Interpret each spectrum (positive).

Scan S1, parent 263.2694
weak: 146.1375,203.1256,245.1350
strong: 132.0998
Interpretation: Tentative composition C14H35N2O2+. This scan alone may not settle the call. Much of the strong signal is not assigned to this ion. Observed at 18.4 min.

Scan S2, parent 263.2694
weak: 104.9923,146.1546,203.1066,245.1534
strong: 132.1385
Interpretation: Tentative composition C14H35N2O2+. Observed at 18.9 min.
Fragment ions: m/z 132.1385 C7H18NO+

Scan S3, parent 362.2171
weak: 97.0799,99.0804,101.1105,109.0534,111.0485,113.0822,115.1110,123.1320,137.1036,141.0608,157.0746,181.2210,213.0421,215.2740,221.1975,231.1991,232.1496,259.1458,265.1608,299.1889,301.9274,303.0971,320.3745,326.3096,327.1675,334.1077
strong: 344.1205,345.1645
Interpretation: Composition C17H32NO7+; not identified further. This scan alone may not settle the call. Observed at 17.3 min.

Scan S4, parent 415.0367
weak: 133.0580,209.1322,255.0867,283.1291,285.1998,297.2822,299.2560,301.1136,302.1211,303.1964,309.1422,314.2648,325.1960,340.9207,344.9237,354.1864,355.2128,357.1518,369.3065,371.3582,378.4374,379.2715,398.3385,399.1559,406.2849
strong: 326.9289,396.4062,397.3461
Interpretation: Likely inorganic or metal-containing ion. This scan alone may not settle the call. Observed at 18.8 min.

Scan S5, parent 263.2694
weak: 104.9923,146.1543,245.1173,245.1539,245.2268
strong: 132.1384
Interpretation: Tentative composition C14H35N2O2+. Observed at 19.2 min.
Fragment ions: m/z 132.1384 C7H18NO+

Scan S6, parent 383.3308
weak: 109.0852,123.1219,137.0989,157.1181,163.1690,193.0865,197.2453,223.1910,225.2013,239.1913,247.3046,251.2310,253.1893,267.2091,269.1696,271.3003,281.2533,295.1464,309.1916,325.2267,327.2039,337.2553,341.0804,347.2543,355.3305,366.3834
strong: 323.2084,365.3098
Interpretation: Tentative composition C27H43O+. This scan alone may not settle the call. Observed at 19.0 min.

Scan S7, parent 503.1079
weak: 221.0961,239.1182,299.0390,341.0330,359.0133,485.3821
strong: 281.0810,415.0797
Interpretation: Likely siloxane background ion. This scan alone may not settle the call. Observed at 18.7 min.

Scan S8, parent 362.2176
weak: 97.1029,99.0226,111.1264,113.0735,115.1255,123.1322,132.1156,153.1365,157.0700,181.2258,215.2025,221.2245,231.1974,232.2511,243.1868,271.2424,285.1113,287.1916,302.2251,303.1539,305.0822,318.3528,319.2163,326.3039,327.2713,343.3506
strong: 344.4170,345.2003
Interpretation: Composition C17H32NO7+; not identified further. This scan alone may not settle the call. Observed at 18.4 min.

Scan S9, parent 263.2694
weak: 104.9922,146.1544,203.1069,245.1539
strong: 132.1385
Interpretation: Tentative composition C14H35N2O2+. Observed at 17.7 min.
Fragment ions: m/z 132.1385 C7H18NO+

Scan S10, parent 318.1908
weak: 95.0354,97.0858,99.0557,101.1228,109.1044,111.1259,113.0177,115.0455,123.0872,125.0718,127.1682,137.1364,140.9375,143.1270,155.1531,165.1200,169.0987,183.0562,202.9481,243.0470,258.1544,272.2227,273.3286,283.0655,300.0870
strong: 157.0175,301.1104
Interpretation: Composition C15H28NO6+; not identified further. This scan alone may not settle the call. Much of the strong signal is not assigned to this ion. Observed at 19.0 min.

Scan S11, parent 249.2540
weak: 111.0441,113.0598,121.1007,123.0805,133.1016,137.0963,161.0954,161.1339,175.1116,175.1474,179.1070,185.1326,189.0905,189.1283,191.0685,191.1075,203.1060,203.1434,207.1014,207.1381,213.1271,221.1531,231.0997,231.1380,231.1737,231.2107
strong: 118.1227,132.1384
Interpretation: Low-mass fragments fit 132.1384 C7H18NO+, 118.1227 C6H16NO+. Observed at 18.4 min.

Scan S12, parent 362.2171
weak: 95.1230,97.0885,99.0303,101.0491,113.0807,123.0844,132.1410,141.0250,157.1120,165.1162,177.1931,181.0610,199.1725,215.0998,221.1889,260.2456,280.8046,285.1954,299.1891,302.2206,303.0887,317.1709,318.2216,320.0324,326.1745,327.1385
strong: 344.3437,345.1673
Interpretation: Composition C17H32NO7+; not identified further. This scan alone may not settle the call. Observed at 19.5 min.

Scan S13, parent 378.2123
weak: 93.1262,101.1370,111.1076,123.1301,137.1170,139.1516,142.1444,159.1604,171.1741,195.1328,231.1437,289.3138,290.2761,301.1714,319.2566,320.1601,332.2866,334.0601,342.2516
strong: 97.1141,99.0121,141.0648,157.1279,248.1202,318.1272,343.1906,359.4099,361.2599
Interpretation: Tentative composition C17H32NO8+. This scan alone may not settle the call. Observed at 19.8 min.

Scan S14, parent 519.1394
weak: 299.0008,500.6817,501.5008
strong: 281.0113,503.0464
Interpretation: Likely siloxane background ion. This scan alone may not settle the call. Observed at 18.7 min.

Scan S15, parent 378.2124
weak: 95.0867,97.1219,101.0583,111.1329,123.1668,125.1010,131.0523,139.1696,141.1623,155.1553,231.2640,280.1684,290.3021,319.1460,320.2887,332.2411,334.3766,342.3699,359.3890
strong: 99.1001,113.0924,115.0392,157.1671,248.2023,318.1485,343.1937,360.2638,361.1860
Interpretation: Mass differences fit NH3 to 361.1860. Low-mass fragments fit 115.0392 C5H7O3+. Observed at 18.6 min.

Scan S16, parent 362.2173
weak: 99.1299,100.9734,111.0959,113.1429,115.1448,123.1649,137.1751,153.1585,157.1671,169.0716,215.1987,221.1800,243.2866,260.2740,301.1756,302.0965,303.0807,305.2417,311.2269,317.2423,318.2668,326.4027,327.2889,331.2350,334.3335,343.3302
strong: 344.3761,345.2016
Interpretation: Composition C17H32NO7+; not identified further. This scan alone may not settle the call. Observed at 18.9 min.

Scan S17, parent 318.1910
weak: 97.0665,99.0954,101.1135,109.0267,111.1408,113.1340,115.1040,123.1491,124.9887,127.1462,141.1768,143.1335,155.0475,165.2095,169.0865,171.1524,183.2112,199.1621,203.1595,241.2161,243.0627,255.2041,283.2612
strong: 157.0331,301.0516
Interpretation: Composition C15H28NO6+; not identified further. This scan alone may not settle the call. Much of the strong signal is not assigned to this ion. Observed at 18.2 min.

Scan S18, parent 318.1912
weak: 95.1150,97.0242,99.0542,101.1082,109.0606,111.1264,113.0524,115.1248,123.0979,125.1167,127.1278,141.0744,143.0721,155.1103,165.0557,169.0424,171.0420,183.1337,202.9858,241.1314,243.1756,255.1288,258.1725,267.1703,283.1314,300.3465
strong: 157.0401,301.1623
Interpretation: Composition C15H28NO6+; not identified further. This scan alone may not settle the call. Observed at 19.6 min.

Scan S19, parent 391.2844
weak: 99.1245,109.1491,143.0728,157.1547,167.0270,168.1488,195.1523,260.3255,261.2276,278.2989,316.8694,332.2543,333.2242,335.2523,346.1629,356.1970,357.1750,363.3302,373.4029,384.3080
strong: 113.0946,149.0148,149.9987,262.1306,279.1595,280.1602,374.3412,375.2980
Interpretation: Tentative composition C24H39O4+. Much of the strong signal is not assigned to this ion. Observed at 18.7 min.

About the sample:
Instrument: LTQ Velos ETD
Run type: blank
Method: LC-MS/MS lipidomics positive mode
Dataset: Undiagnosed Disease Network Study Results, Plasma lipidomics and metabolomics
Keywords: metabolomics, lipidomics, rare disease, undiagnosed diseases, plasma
